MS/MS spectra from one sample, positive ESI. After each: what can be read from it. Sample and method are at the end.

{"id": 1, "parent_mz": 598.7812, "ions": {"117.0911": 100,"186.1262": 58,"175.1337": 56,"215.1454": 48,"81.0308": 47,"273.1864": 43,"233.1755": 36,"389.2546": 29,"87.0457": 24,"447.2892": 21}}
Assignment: Low-mass fragments fit 117.0911 C6H13O2+. No confident formula. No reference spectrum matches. Observed at 9.3 min.

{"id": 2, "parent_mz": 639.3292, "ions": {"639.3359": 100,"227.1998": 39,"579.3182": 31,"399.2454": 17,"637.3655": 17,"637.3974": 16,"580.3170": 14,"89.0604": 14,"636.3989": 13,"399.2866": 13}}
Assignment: Low-mass fragments fit 89.0604 C4H9O2+. No confident formula. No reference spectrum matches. Observed at 6.8 min.

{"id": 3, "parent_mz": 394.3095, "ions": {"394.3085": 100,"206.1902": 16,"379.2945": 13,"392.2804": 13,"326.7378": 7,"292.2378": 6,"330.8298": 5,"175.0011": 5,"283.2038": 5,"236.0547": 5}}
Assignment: No confident formula. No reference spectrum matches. Observed at 4.1 min.

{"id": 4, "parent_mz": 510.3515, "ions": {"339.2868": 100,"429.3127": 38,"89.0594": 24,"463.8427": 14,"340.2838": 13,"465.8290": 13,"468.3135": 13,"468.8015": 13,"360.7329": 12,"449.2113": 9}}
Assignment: Low-mass fragments fit 89.0594 C4H9O2+. No confident formula. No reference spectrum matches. Observed at 5.8 min.

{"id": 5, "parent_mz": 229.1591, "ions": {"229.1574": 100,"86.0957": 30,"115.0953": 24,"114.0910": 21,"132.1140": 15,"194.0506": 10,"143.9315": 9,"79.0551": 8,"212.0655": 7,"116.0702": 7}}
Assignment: Low-mass fragments fit 79.0551 C6H7+. No confident formula. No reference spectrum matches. Observed at 1.5 min.

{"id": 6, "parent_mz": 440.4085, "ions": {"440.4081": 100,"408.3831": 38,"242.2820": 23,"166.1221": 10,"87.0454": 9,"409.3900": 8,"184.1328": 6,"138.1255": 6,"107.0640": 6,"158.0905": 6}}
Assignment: Tentative composition C27H54NO3+. This scan alone may not settle the call. Observed at 8.5 min.

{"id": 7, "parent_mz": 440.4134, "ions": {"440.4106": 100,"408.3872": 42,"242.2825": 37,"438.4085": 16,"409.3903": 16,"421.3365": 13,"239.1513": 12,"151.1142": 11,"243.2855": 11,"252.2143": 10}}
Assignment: Losses from the precursor: CH4O to 408.3872. No confident formula. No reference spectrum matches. Observed at 8.5 min.

{"id": 8, "parent_mz": 249.1582, "ions": {"136.0729": [100, "C6H11NNaO+ (C6H11NO lost)"],"137.0775": 11,"136.0278": 9,"112.0371": [8, "C3H7NNaO2+ (C9H15N lost)"],"180.1120": 7,"217.1508": 7,"81.0301": [6, "C3H6NaO+ (C9H16N2O lost)"],"215.0896": 6,"218.0482": 6,"209.0744": 5}}
Assignment: Tentative composition C12H22N2NaO2+. Another ion of the same compound would help confirm this. Confidence 0.62. Observed at 1.5 min.

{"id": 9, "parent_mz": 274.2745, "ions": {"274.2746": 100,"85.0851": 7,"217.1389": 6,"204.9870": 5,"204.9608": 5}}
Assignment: Tentative composition C16H36NO2+. Observed at 10.5 min.

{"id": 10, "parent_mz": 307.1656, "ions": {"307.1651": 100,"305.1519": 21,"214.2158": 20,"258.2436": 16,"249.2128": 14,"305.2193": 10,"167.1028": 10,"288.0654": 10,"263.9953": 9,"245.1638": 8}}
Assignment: Tentative composition C19H24NaO2+. Another ion of the same compound would help confirm this. Observed at 4.4 min.

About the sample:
Source: Homo sapiens
Instrument: maXis
Study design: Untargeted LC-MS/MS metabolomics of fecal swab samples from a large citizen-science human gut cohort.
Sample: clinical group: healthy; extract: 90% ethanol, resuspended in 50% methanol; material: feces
Study: AmericanGut3K dataset
Keywords: Fecal
